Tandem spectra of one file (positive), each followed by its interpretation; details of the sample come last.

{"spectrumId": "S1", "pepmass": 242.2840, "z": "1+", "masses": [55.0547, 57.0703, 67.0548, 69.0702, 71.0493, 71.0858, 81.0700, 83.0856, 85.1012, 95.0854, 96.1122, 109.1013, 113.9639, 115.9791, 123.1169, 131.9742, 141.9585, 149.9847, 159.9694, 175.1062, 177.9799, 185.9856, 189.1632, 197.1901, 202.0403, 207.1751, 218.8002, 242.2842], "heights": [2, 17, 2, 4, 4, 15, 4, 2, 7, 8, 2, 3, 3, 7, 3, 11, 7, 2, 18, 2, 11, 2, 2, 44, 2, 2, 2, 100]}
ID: Ion formula C16H36N+; adduct and structure open. Observed at 6.1 min.

{"spectrumId": "S2", "pepmass": 254.0994, "z": "1+", "masses": [57.0703, 87.0441, 95.0856, 101.0596, 109.1011, 172.0968, 173.0999, 186.1120, 194.0783, 254.1002], "heights": [3, 61, 3, 8, 2, 100, 3, 15, 4, 13], "ann": ["", "C4H7O2+ (loss of C6H10NNaO3)", "", "C5H9O2+ (loss of C5H8NNaO3)", "", "C8H14NO3+ (loss of C2H3NaO2)", "", "C9H16NO3+ (loss of CHNaO2)", "", "C10H17NNaO5+ (precursor)"]}
ID: [M+Na]+ of C10H17NO5; best candidate, uncertain: 2-[acetyl(2-acetyloxyethyl)amino]ethyl acetate, CC(=O)OCCN(CCOC(C)=O)C(C)=O. Observed at 6.0 min.
Structure candidates for C10H17NO5 [M+Na]+, most likely first: 2-[acetyl(2-acetyloxyethyl)amino]ethyl acetate, CC(=O)OCCN(CCOC(C)=O)C(C)=O (0.65) | other (0.35)

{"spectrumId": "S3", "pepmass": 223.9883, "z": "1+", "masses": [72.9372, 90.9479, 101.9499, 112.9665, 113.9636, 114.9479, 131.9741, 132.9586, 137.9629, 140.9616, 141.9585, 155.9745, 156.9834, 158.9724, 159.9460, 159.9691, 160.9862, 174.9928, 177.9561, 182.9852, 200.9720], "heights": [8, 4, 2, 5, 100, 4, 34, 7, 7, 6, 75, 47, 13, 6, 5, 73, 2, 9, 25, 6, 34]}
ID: Likely inorganic or metal-containing ion. Observed at 6.0 min.

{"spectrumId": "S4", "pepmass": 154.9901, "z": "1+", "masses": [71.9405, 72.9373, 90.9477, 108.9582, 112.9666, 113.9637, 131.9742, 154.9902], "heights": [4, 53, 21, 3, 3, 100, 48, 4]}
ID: Likely inorganic or metal-containing ion. Observed at 6.1 min.

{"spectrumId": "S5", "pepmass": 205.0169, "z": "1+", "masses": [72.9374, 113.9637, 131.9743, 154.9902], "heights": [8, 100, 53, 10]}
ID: Likely inorganic or metal-containing ion. Observed at 6.2 min.

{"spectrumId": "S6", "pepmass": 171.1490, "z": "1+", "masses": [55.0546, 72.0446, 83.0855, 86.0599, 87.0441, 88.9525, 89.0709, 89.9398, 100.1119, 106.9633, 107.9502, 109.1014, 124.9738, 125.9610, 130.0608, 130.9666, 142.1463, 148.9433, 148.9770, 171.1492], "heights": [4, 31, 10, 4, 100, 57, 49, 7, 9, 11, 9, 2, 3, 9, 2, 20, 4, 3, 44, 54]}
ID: C9H19N2O+; most likely C9H18N2O as [M+H]+. No structure assigned. Some main peaks are unassigned, so the spectrum may be mixed. Observed at 6.0 min.

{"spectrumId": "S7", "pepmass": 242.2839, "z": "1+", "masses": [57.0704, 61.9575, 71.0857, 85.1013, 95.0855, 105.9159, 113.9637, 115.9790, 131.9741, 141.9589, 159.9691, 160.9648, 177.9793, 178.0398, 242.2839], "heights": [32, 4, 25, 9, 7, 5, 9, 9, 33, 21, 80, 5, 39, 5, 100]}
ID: Ion formula C16H36N+; adduct and structure open. Some main peaks are unassigned, so the spectrum may be mixed. Observed at 5.9 min.

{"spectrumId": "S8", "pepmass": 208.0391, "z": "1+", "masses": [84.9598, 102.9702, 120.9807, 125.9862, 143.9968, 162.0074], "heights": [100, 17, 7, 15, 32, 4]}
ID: Reads as calcium adduct ion (CaC7H10N3O2+). Observed at 5.8 min.

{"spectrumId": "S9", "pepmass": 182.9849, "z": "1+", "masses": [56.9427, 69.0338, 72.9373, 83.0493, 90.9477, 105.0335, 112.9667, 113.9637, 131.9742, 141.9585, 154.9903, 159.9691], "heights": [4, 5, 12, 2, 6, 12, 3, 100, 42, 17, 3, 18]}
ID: Likely inorganic or metal-containing ion. Observed at 6.1 min.

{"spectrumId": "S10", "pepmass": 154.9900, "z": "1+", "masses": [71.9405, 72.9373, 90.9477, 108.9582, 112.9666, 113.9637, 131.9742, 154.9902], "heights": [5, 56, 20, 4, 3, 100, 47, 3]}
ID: Likely inorganic or metal-containing ion. Observed at 5.9 min.

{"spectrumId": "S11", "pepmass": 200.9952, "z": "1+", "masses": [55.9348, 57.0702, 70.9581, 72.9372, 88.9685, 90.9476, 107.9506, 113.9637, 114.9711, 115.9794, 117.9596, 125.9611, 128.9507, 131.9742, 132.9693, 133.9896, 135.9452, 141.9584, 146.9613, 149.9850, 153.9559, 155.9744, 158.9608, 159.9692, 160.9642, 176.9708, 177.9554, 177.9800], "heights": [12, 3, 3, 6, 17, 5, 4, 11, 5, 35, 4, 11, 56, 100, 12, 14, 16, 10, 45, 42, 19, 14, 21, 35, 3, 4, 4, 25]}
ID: Likely inorganic or metal-containing ion. Observed at 6.1 min.

{"spectrumId": "S12", "pepmass": 194.1173, "z": "1+", "masses": [58.0656, 71.9404, 107.0492, 111.9684, 112.9667, 116.9678, 129.9787, 130.9773, 135.0440, 136.0474, 167.0703, 194.1175], "heights": [17, 1, 3, 4, 4, 2, 2, 1, 53, 3, 1, 100], "ann": ["C3H8N+ (loss of C8H8O2)", "", "C7H7O+ (loss of C4H9NO)", "", "", "", "", "", "C8H7O2+ (loss of C3H9N)", "", "", "C11H16NO2+ (precursor)"]}
ID: [M]+ of C11H16NO2; best candidate, uncertain: (4-carboxyphenyl)methyl-trimethylazanium, C[N+](C)(C)Cc1ccc(C(=O)O)cc1. Observed at 5.9 min.
Structure candidates for C11H16NO2 [M]+, most likely first: (4-carboxyphenyl)methyl-trimethylazanium, C[N+](C)(C)Cc1ccc(C(=O)O)cc1 (0.57) | (3-carboxyphenyl)methyl-trimethylazanium, C[N+](C)(C)Cc1cccc(C(=O)O)c1 (0.06) | other (0.37)

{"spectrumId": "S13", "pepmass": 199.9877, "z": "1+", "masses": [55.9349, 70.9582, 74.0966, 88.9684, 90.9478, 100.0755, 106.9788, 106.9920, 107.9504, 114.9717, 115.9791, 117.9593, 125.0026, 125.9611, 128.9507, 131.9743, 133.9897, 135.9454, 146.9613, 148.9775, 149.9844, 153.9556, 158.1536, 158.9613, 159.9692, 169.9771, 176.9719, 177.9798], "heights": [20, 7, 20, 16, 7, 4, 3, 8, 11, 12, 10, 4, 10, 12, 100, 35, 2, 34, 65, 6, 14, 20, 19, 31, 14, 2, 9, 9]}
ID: Likely inorganic or metal-containing ion. Observed at 5.9 min.

{"spectrumId": "S14", "pepmass": 240.0837, "z": "1+", "masses": [73.0288, 87.0441, 157.9739, 158.0814, 165.0665, 172.0967, 180.0632, 202.1024, 216.1009, 240.0838], "heights": [4, 72, 2, 28, 2, 100, 3, 4, 3, 22], "ann": ["C3H5O2+ (loss of C6H10NNaO3)", "C4H7O2+ (loss of C5H8NNaO3)", "", "C7H12NO3+ (loss of C2H3NaO2)", "", "C8H14NO3+ (loss of CHNaO2)", "", "", "", "C9H15NNaO5+ (precursor)"]}
ID: Best ion formula, uncertain: C9H15NNaO5+. This ion alone may not settle the call. Observed at 6.0 min.

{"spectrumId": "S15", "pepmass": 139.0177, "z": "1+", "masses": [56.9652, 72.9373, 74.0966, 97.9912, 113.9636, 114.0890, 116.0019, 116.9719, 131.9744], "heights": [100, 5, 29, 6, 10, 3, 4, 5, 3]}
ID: Likely inorganic or metal-containing ion. Observed at 6.1 min.

{"spectrumId": "S16", "pepmass": 307.1385, "z": "1+", "masses": [57.0702, 67.0545, 69.0703, 70.0329, 71.0495, 81.0699, 83.0857, 87.0263, 90.9766, 93.0700, 95.0857, 107.0852, 109.1013, 111.0802, 119.0856, 121.1006, 133.1011, 135.1172, 191.1805, 298.8172, 307.1385], "heights": [9, 31, 30, 6, 8, 45, 35, 11, 16, 30, 28, 9, 34, 9, 9, 9, 9, 9, 10, 8, 100], "ann": ["C4H9+", "C5H7+", "C5H9+", "", "C4H7O+", "C6H9+", "C6H11+", "", "", "C7H9+", "C7H11+", "C8H11+", "C8H13+ (loss of C5H10O8)", "C7H11O+ (loss of C6H12O7)", "C9H11+ (loss of C4H12O8)", "C9H13+ (loss of C4H10O8)", "C10H13+ (loss of C3H10O8)", "C10H15+ (loss of C3H8O8)", "", "", "C13H23O8+ (precursor)"]}
ID: Best ion formula, uncertain: C13H23O8+. Observed at 6.2 min.
Structure candidates for C13H22O8 [M+H]+, most likely first: CC(C)CC1(C(O)CO)OC(=O)C(OO)=C1OC(C)CO (0.14) | CC(C)CC1(C(O)CO)OC(=O)C(OO)=C1OCC(C)O (0.04) | CC(C)CC1(C(O)CO)OC(=O)C(OCC(C)O)=C1OO (0.04) | other (0.78)

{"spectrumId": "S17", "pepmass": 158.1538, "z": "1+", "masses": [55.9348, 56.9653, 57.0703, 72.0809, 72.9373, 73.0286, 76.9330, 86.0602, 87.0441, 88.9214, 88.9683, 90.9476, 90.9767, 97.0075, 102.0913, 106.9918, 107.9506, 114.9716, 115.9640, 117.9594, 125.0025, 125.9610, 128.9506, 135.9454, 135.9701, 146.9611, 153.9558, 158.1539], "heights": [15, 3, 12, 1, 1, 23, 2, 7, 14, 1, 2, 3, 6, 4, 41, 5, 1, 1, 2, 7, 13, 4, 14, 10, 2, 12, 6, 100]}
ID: C9H20NO+; most likely C9H19NO as [M+H]+. No structure assigned. Observed at 6.0 min.

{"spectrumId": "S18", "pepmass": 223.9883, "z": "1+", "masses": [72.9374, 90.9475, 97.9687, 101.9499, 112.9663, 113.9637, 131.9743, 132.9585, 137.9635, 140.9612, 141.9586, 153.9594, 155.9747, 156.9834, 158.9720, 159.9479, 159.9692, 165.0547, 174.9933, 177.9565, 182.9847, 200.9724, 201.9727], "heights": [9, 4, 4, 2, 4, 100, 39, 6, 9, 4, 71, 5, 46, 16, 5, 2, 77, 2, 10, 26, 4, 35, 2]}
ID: Likely inorganic or metal-containing ion. Observed at 6.2 min.

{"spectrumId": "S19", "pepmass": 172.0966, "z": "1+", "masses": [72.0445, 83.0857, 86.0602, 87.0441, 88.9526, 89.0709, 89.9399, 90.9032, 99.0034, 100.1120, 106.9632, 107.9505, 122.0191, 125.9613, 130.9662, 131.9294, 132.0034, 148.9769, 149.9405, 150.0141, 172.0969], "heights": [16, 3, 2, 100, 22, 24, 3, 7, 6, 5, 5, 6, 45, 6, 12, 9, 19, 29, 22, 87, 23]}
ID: Best ion formula, uncertain: C8H14NO3+. Some main peaks are unassigned, so the spectrum may be mixed. Observed at 6.0 min.

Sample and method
Source: Mus musculus
Acquired on: Q Exactive
Preparation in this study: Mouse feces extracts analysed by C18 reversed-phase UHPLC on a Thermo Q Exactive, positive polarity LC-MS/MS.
Genotype: wild type
Material: feces
Medium: high-fat diet
Title: SEED - Fpr1
Accession: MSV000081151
